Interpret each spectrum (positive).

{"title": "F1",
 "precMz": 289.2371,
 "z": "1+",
 "peaks": [[55.055, 521, "C4H7+"], [57.070, 425, "C4H9+"], [67.055, 479, "C5H7+"], [69.070, 852, "C5H9+"], [71.086, 285, "C5H11+"], [81.070, 640, "C6H9+"], [83.086, 599, "C6H11+"], [88.076, 324], [93.070, 324, "C7H9+"], [95.085, 784, "C7H11+"], [97.101, 636, "C7H13+"], [107.086, 431, "C8H11+"], [109.101, 534, "C8H13+"], [121.101, 470, "C9H13+"], [133.101, 577, "C10H13+"], [147.117, 314, "C11H15+"], [161.132, 331], [166.086, 758], [217.195, 605, "C16H25+ (loss of H8O4)"], [235.206, 518, "C16H27O+ (loss of 3 H2O)"], [242.248, 999], [273.186, 285]]}
Interpretation: Likely formula C16H32O4 ([M+H]+, ion C16H33O4+). RT 4.4 min.

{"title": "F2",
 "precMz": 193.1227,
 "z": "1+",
 "peaks": [[58.066, 210], [72.081, 251], [81.070, 225, "C6H9+"], [82.990, 257], [87.044, 258, "C4H7O2+"], [89.060, 999], [93.070, 429, "C7H9+"], [105.070, 246, "C8H9+ (loss of C4H8O2)"], [107.086, 219, "C8H11+ (loss of C4H6O2)"], [109.102, 182, "C8H13+ (loss of C4H4O2)"], [119.086, 252, "C9H11+ (loss of C3H6O2)"], [128.020, 161], [130.017, 218], [133.086, 162], [133.101, 493, "C10H13+ (loss of C2H4O2)"], [135.044, 452, "C8H7O2+ (loss of C4H10)"], [135.081, 157, "C9H11O+ (loss of C3H6O)"], [135.117, 503, "C10H15+ (loss of C2H2O2)"], [147.117, 289, "C11H15+ (loss of CH2O2)"], [149.060, 259, "C9H9O2+ (loss of C3H8)"], [174.128, 148], [193.123, 164, "precursor"]]}
Interpretation: Likely formula C12H16O2 ([M+H]+, ion C12H17O2+). RT 4.4 min.

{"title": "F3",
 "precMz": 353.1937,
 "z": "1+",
 "peaks": [[57.070, 15, "C4H9+"], [81.070, 36, "C6H9+"], [89.060, 18, "C4H9O2+"], [93.070, 34, "C7H9+"], [95.049, 19, "C6H7O+"], [95.086, 43, "C7H11+"], [99.081, 19, "C6H11O+"], [105.070, 19, "C8H9+"], [107.086, 42, "C8H11+"], [109.065, 17, "C7H9O+"], [109.101, 27, "C8H13+"], [119.086, 24, "C9H11+"], [123.081, 23, "C8H11O+"], [125.060, 18, "C7H9O2+"], [125.096, 21, "C8H13O+"], [133.102, 17, "C10H13+"], [135.081, 15, "C9H11O+"], [149.096, 15, "C10H13O+"], [151.112, 23, "C10H15O+"], [167.107, 50, "C10H15O2+"], [335.220, 44], [353.194, 999, "precursor"]]}
Interpretation: Likely formula C17H30O6 ([M+Na]+, ion C17H30NaO6+). This ion alone may not settle the call. RT 4.4 min.

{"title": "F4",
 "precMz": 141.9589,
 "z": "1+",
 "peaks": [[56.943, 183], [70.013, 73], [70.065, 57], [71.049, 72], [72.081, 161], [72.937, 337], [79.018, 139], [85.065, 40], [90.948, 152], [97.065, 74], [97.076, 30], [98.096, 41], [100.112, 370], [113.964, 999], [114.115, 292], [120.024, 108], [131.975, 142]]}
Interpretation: Likely iron adduct ion: FeC3H4NO2+. RT 4.4 min.

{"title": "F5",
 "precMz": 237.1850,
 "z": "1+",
 "peaks": [[59.050, 398, "C3H7O+"], [71.049, 304, "C4H7O+"], [81.070, 271, "C6H9+"], [89.060, 378], [93.070, 210, "C7H9+"], [95.086, 150, "C7H11+"], [105.034, 961, "C7H5O+"], [105.070, 189, "C8H9+"], [107.086, 273, "C8H11+"], [109.065, 302, "C7H9O+"], [109.101, 216, "C8H13+"], [119.086, 162, "C9H11+"], [123.081, 146, "C8H11O+"], [125.096, 155, "C8H13O+"], [127.112, 586, "C8H15O+"], [133.086, 179], [133.101, 440, "C10H13+"], [145.101, 381], [151.112, 904, "C10H15O+ (loss of C5H10O)"], [155.107, 233, "C9H15O2+ (loss of C6H10)"], [159.117, 151, "C12H15+ (loss of C3H10O2)"], [163.075, 999]]}
Interpretation: Likely formula C15H24O2 ([M+H]+, ion C15H25O2+). RT 4.4 min.

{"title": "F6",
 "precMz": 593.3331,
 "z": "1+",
 "peaks": [[124.076, 102, "C7H10NO+"], [180.102, 999, "C10H14NO2+"], [181.105, 89], [303.170, 336, "C17H23N2O3+"], [304.174, 56]]}
Interpretation: [M+H]+ of C33H44N4O6; best candidate, uncertain: Urobilinogen, CCC1=C(C)C(Cc2[nH]c(Cc3[nH]c(CC4NC(=O)C(C)=C4CC)c(C)c3CCC(=O)O)c(CCC(=O)O)c2C)NC1=O. Likely class: Tetrapyrroles and derivatives. RT 4.4 min.
Possible structures for C33H44N4O6 [M+H]+ (probability): Urobilinogen, CCC1=C(C)C(Cc2[nH]c(Cc3[nH]c(CC4NC(=O)C(C)=C4CC)c(C)c3CCC(=O)O)c(CCC(=O)O)c2C)NC1=O, p=0.64; CCC1=C(C)C(Cc2[nH]c(Cc3[nH]c(CC4NC(=O)C(CC)=C4C)c(C)c3CCC(=O)O)c(CCC(=O)O)c2C)NC1=O, p=0.06; not listed, p=0.30

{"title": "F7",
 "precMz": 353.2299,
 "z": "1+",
 "peaks": [[67.055, 20, "C5H7+"], [81.070, 41, "C6H9+"], [93.070, 47, "C7H9+"], [95.086, 46, "C7H11+"], [97.101, 29, "C7H13+"], [107.086, 62, "C8H11+"], [109.101, 28, "C8H13+"], [111.081, 19, "C7H11O+"], [119.086, 19, "C9H11+"], [121.101, 34, "C9H13+"], [123.081, 19, "C8H11O+"], [133.101, 19, "C10H13+"], [149.096, 22, "C10H13O+"], [159.117, 21, "C12H15+"], [163.075, 26, "C10H11O2+"], [167.106, 30, "C10H15O2+"], [209.117, 21], [291.195, 17], [301.180, 19], [335.219, 94, "C18H32NaO4+ (loss of H2O)"], [336.223, 21], [353.230, 999, "precursor"]]}
Interpretation: Tentatively the lipid FA 18:1;O3 (C18H34O5, [M+Na]+). This scan alone may not settle the call. RT 4.4 min.

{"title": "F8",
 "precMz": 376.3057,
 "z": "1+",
 "peaks": [[81.070, 302, "C6H9+"], [93.070, 248, "C7H9+"], [95.086, 330, "C7H11+"], [97.101, 213, "C7H13+"], [99.081, 284, "C6H11O+"], [107.086, 297, "C8H11+"], [109.101, 323, "C8H13+"], [119.086, 238, "C9H11+"], [121.101, 411, "C9H13+"], [125.097, 369, "C8H13O+"], [137.060, 999, "C8H9O2+"], [147.117, 250, "C11H15+"], [149.060, 653, "C9H9O2+"], [151.112, 206, "C10H15O+"], [153.091, 409, "C9H13O2+"], [159.065, 367, "C7H11O4+"], [161.096, 245, "C11H13O+"], [189.113, 439, "C9H17O4+"], [193.050, 209], [277.216, 250, "C18H29O2+ (loss of C2H13NO3)"], [305.295, 486], [332.306, 452]]}
Interpretation: Likely formula C20H38O5 ([M+NH4]+, ion C20H42NO5+). This scan alone may not settle the call. RT 4.4 min.

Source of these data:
Organism: Homo sapiens
Mass spectrometer: Q Exactive
Study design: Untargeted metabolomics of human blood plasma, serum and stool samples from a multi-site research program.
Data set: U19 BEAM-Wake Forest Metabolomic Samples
Tags: Serum, Plasma, Fecal
